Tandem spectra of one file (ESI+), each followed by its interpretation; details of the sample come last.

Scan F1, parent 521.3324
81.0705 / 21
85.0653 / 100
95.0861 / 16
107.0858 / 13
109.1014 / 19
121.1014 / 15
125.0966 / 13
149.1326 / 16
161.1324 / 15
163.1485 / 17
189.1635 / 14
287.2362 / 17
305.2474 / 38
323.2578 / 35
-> Ion formula probably C26H49O10+. It comes off at 248 s.
Annotated peaks: m/z 323.2578 C20H35O3+; m/z 189.1635 C14H21+; m/z 163.1485 C12H19+; m/z 161.1324 C12H17+; m/z 149.1326 C11H17+; m/z 125.0966 C8H13O+; m/z 121.1014 C9H13+; m/z 109.1014 C8H13+; m/z 107.0858 C8H11+; m/z 95.0861 C7H11+; m/z 85.0653 C5H9O+; m/z 81.0705 C6H9+

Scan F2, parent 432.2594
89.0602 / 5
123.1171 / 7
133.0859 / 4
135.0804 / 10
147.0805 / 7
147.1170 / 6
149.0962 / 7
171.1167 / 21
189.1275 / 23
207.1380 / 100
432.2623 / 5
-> C21H38NO8+; most likely C21H34O8 as [M+NH4]+. No structure assigned. It comes off at 235 s.
Annotated peaks: m/z 432.2623 precursor; m/z 207.1380 C13H19O2+; m/z 189.1275 C13H17O+; m/z 171.1167 C13H15+; m/z 149.0962 C10H13O+; m/z 147.1170 C11H15+; m/z 147.0805 C10H11O+; m/z 135.0804 C9H11O+; m/z 133.0859 C6H13O3+; m/z 123.1171 C9H15+; m/z 89.0602 C4H9O2+

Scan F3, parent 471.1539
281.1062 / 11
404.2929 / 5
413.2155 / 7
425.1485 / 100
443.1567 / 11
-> Mass differences fit CH2O2 to 425.1485. Tentative formulas, best first: C18H31O12S+, score 0.80. Under C18H31O12S+: fragments: 443.1567 C17H31O11S+, 425.1485 C17H29O10S+, 281.1062 C11H21O6S+. It comes off at 232 s.

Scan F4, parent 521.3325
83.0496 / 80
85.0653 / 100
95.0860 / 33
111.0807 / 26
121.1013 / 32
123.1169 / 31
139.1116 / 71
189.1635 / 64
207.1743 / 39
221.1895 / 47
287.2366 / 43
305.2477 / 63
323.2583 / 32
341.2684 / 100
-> Ion formula probably C26H49O10+. It comes off at 226 s.
Annotated peaks: m/z 341.2684 C20H37O4+; m/z 323.2583 C20H35O3+; m/z 221.1895 C15H25O+; m/z 207.1743 C14H23O+; m/z 189.1635 C14H21+; m/z 139.1116 C9H15O+; m/z 123.1169 C9H15+; m/z 121.1013 C9H13+; m/z 111.0807 C7H11O+; m/z 95.0860 C7H11+; m/z 85.0653 C5H9O+; m/z 83.0496 C5H7O+

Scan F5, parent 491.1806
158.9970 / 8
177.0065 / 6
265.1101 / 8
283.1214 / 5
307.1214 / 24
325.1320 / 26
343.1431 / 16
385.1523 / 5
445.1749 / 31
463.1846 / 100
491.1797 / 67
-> Mass differences fit CO to 463.1846, CH2O2 to 445.1749. Tentative formulas, best first: C19H31N4O9S+, score 0.17. It comes off at 209 s.

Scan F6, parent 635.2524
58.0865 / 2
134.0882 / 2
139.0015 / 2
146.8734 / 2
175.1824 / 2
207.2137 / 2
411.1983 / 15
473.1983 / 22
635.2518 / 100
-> C26H44NaO16+; most likely C26H44O16 as [M+Na]+. No structure assigned. This scan alone may not settle the call. It comes off at 242 s.
Possible structures for C26H44O16 [M+Na]+ (probability): CC(CC=CCC(C)C(CC(=O)O)OC1OC(CO)C(O)C(O)C1O)C(CC(=O)O)OC1OC(CO)C(O)C(O)C1O (0.17); none of these (0.83)
Annotated peaks: m/z 635.2518 precursor; m/z 473.1983 C20H34NaO11+; m/z 411.1983 C19H32NaO8+

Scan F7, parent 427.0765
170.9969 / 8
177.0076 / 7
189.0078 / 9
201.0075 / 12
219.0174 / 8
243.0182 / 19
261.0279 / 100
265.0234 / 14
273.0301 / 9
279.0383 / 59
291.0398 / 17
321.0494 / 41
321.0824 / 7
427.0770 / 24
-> Mass differences fit C6H10O5 to 265.0234. Tentative formulas, best first: C16H21NaO10P+, score 0.21. It comes off at 113 s.

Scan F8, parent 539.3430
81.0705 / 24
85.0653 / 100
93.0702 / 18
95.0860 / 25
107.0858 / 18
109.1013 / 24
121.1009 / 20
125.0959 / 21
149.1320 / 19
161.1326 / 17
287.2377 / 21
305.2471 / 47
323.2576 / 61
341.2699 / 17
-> By mass alone: 161.1326 C12H17+, 149.1320 C11H17+, 121.1009 C9H13+, 109.1013 C8H13+, 107.0858 C8H11+, 95.0860 C7H11+, 93.0702 C7H9+, 85.0653 C5H9O+, 81.0705 C6H9+. Tentative formulas, best first: C27H47N4O7+, score 0.11. It comes off at 255 s.

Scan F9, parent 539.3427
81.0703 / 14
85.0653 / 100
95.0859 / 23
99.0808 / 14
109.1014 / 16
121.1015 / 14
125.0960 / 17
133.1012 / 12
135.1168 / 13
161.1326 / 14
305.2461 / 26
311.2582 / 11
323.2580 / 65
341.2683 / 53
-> By mass alone: 161.1326 C12H17+, 135.1168 C10H15+, 133.1012 C10H13+, 121.1015 C9H13+, 109.1014 C8H13+, 99.0808 C6H11O+, 95.0859 C7H11+, 85.0653 C5H9O+, 81.0703 C6H9+. It comes off at 252 s.

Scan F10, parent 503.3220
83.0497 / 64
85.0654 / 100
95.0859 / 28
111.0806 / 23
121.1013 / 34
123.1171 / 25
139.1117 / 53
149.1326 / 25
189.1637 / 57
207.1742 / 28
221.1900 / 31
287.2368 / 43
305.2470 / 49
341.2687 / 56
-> Mass differences fit C6H10O5 to 341.2687. Tentative formulas, best first: C26H47O9+, score 0.79. If right, neutral C26H46O9, [M+H]+. Under C26H47O9+: assigned ions: 341.2687 C20H37O4+, 305.2470 C20H33O2+, 221.1900 C15H25O+, 207.1742 C14H23O+, 189.1637 C14H21+, 149.1326 C11H17+, 139.1117 C9H15O+, 123.1171 C9H15+, 121.1013 C9H13+, 111.0806 C7H11O+, 95.0859 C7H11+, 85.0654 C5H9O+, 83.0497 C5H7O+. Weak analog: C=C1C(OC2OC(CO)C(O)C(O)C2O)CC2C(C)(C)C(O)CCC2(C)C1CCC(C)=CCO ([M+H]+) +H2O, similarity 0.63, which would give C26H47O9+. It comes off at 226 s.

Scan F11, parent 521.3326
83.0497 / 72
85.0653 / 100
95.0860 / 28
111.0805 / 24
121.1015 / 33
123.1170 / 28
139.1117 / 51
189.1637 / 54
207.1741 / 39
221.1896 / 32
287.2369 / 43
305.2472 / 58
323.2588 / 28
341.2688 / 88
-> Ion formula probably C26H49O10+. It comes off at 225 s.
Annotated peaks: m/z 341.2688 C20H37O4+; m/z 323.2588 C20H35O3+; m/z 221.1896 C15H25O+; m/z 207.1741 C14H23O+; m/z 189.1637 C14H21+; m/z 139.1117 C9H15O+; m/z 123.1170 C9H15+; m/z 121.1015 C9H13+; m/z 111.0805 C7H11O+; m/z 95.0860 C7H11+; m/z 85.0653 C5H9O+; m/z 83.0497 C5H7O+

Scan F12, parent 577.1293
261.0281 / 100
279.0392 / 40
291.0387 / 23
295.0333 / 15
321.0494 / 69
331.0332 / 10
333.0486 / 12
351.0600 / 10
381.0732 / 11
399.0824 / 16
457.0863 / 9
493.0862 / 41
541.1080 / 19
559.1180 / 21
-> Mass differences fit H2O to 559.1180, 2 H2O to 541.1080. It comes off at 112 s.

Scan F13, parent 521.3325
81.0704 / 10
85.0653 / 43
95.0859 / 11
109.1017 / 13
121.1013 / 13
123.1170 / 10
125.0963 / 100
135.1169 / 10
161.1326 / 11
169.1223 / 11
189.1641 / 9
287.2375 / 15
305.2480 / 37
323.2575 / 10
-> By mass alone: 161.1326 C12H17+, 135.1169 C10H15+, 125.0963 C8H13O+, 123.1170 C9H15+, 121.1013 C9H13+, 109.1017 C8H13+, 95.0859 C7H11+, 85.0653 C5H9O+, 81.0704 C6H9+. Tentative formulas, best first: C27H45N4O6+, score 0.14. It comes off at 236 s.

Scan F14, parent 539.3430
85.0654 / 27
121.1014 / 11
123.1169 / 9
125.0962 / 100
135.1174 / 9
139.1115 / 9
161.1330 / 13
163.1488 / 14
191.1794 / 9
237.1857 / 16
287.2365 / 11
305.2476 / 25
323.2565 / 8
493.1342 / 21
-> By mass alone: 163.1488 C12H19+, 161.1330 C12H17+, 135.1174 C10H15+, 125.0962 C8H13O+, 123.1169 C9H15+, 121.1014 C9H13+, 85.0654 C5H9O+. It comes off at 237 s.

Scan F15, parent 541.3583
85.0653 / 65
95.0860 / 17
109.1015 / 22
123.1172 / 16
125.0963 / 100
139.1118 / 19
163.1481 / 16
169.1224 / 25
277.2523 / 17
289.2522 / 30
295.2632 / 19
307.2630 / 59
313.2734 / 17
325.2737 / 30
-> C26H53O11+; most likely C26H52O11 as [M+H]+. No structure assigned. It comes off at 250 s.
Annotated peaks: m/z 313.2734 C19H37O3+; m/z 295.2632 C19H35O2+; m/z 289.2522 C20H33O+; m/z 277.2523 C19H33O+; m/z 169.1224 C10H17O2+; m/z 163.1481 C12H19+; m/z 139.1118 C9H15O+; m/z 125.0963 C8H13O+; m/z 123.1172 C9H15+; m/z 109.1015 C8H13+; m/z 95.0860 C7H11+; m/z 85.0653 C5H9O+

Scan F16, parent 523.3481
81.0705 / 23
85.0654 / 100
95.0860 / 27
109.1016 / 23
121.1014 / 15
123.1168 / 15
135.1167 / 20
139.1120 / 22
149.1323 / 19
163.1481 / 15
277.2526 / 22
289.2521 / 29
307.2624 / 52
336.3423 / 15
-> Ion formula probably C26H51O10+. It comes off at 238 s.
Annotated peaks: m/z 277.2526 C19H33O+; m/z 163.1481 C12H19+; m/z 149.1323 C11H17+; m/z 139.1120 C9H15O+; m/z 135.1167 C10H15+; m/z 123.1168 C9H15+; m/z 121.1014 C9H13+; m/z 109.1016 C8H13+; m/z 95.0860 C7H11+; m/z 85.0654 C5H9O+; m/z 81.0705 C6H9+

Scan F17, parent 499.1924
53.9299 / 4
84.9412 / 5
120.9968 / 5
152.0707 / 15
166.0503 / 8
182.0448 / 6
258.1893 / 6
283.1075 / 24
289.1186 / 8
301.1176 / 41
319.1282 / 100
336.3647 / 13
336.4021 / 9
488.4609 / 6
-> C22H31N2O11+; most likely C22H30N2O11 as [M+H]+. No structure assigned. It comes off at 206 s.
Annotated peaks: m/z 319.1282 C16H19N2O5+; m/z 301.1176 C16H17N2O4+; m/z 289.1186 C15H17N2O4+; m/z 182.0448 C8H8NO4+; m/z 166.0503 C8H8NO3+; m/z 152.0707 C8H10NO2+

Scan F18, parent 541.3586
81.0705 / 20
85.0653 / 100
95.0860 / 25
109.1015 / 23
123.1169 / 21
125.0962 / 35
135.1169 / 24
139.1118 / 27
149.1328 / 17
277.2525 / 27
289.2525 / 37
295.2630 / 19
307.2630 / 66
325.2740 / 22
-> C26H53O11+; most likely C26H52O11 as [M+H]+. No structure assigned. It comes off at 242 s.
Annotated peaks: m/z 295.2630 C19H35O2+; m/z 289.2525 C20H33O+; m/z 277.2525 C19H33O+; m/z 149.1328 C11H17+; m/z 139.1118 C9H15O+; m/z 135.1169 C10H15+; m/z 125.0962 C8H13O+; m/z 123.1169 C9H15+; m/z 109.1015 C8H13+; m/z 95.0860 C7H11+; m/z 85.0653 C5H9O+; m/z 81.0705 C6H9+

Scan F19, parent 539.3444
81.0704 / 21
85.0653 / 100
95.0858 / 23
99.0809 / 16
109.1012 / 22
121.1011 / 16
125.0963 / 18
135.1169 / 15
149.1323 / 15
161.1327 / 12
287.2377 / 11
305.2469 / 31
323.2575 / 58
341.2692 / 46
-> By mass alone: 161.1327 C12H17+, 149.1323 C11H17+, 135.1169 C10H15+, 125.0963 C8H13O+, 121.1011 C9H13+, 109.1012 C8H13+, 99.0809 C6H11O+, 95.0858 C7H11+, 85.0653 C5H9O+, 81.0704 C6H9+. Tentative formulas, best first: C27H47N4O7+, score 0.12. It comes off at 253 s.

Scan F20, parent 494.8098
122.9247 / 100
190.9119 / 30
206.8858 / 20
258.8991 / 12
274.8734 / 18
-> Likely inorganic or metal-containing ion. It comes off at 107 s.

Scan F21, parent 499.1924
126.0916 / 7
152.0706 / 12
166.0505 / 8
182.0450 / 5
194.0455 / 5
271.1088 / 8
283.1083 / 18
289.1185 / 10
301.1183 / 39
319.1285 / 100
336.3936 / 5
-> C22H31N2O11+; most likely C22H30N2O11 as [M+H]+. No structure assigned. It comes off at 205 s.
Annotated peaks: m/z 319.1285 C16H19N2O5+; m/z 301.1183 C16H17N2O4+; m/z 289.1185 C15H17N2O4+; m/z 271.1088 C15H15N2O3+; m/z 194.0455 C9H8NO4+; m/z 182.0450 C8H8NO4+; m/z 166.0505 C8H8NO3+; m/z 152.0706 C8H10NO2+; m/z 126.0916 C7H12NO+

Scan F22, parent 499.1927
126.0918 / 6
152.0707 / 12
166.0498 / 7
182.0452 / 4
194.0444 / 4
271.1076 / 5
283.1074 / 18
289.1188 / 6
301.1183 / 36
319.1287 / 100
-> C22H31N2O11+; most likely C22H30N2O11 as [M+H]+. No structure assigned. It comes off at 234 s.
Annotated peaks: m/z 319.1287 C16H19N2O5+; m/z 301.1183 C16H17N2O4+; m/z 289.1188 C15H17N2O4+; m/z 271.1076 C15H15N2O3+; m/z 194.0444 C9H8NO4+; m/z 182.0452 C8H8NO4+; m/z 166.0498 C8H8NO3+; m/z 152.0707 C8H10NO2+; m/z 126.0918 C7H12NO+

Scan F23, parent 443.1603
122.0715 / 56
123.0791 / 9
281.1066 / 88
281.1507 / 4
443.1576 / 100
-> Ion formula probably C18H27N4O7S+. It comes off at 116 s.
Possible structures for C18H26N4O7S [M+H]+ (probability): Cc1ncc(Cn2c(C)c(CCOC3OC(CO)C(O)C(O)C3O)sc2=O)c(N)n1 (in silico) (0.17); none of these (0.83)
Annotated peaks: m/z 443.1576 precursor; m/z 281.1507 C14H21N2O4+; m/z 281.1066 C12H17N4O2S+; m/z 123.0791 C6H9N3+•; m/z 122.0715 C6H8N3+

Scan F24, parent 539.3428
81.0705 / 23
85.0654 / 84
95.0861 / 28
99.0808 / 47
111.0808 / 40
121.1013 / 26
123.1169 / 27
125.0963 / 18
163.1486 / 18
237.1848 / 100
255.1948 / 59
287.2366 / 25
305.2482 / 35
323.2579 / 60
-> By mass alone: 163.1486 C12H19+, 125.0963 C8H13O+, 123.1169 C9H15+, 121.1013 C9H13+, 111.0808 C7H11O+, 99.0808 C6H11O+, 95.0861 C7H11+, 85.0654 C5H9O+, 81.0705 C6H9+. It comes off at 240 s.

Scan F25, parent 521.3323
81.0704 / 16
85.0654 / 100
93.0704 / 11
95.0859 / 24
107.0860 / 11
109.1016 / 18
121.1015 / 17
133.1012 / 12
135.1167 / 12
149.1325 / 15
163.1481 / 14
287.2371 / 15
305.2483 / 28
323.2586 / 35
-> Ion formula probably C26H49O10+. It comes off at 249 s.
Annotated peaks: m/z 323.2586 C20H35O3+; m/z 163.1481 C12H19+; m/z 149.1325 C11H17+; m/z 135.1167 C10H15+; m/z 133.1012 C10H13+; m/z 121.1015 C9H13+; m/z 109.1016 C8H13+; m/z 107.0860 C8H11+; m/z 95.0859 C7H11+; m/z 93.0704 C7H9+; m/z 85.0654 C5H9O+; m/z 81.0704 C6H9+

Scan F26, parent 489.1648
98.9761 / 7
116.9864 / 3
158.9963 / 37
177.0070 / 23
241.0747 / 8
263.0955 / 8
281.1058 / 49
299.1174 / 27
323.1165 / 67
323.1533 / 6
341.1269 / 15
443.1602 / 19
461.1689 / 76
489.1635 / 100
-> Mass differences fit CO to 461.1689, CH2O2 to 443.1602. Tentative formulas, best first: C19H29N4O9S+, score 0.13. It comes off at 228 s.

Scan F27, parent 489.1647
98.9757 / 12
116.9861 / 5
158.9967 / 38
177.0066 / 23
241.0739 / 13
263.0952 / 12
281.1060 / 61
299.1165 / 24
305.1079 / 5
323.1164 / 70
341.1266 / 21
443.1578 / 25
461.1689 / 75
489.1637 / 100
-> Mass differences fit CO to 461.1689. Tentative formulas, best first: C19H29N4O9S+, score 0.12. It comes off at 227 s.

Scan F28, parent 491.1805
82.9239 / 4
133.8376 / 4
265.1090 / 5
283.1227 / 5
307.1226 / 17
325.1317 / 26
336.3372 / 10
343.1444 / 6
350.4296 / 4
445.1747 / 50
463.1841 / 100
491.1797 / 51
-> Mass differences fit CH2O2 to 445.1747. Tentative formulas, best first: C19H31N4O9S+, score 0.18. It comes off at 208 s.

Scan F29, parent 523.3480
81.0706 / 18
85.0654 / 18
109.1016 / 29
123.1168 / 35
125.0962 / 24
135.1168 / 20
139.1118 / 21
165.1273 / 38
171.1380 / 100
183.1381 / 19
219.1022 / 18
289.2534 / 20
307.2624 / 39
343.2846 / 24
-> Mass differences fit C6H12O6 to 343.2846. By mass alone: 135.1168 C10H15+, 125.0962 C8H13O+, 123.1168 C9H15+, 109.1016 C8H13+, 85.0654 C5H9O+, 81.0706 C6H9+. Tentative formulas, best first: C27H47N4O6+, score 0.09. It comes off at 254 s.

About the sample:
Organism: Drimia
Instrument: Orbitrap Fusion
Material: leaf
Setting: botanical garden, adult live plants
Data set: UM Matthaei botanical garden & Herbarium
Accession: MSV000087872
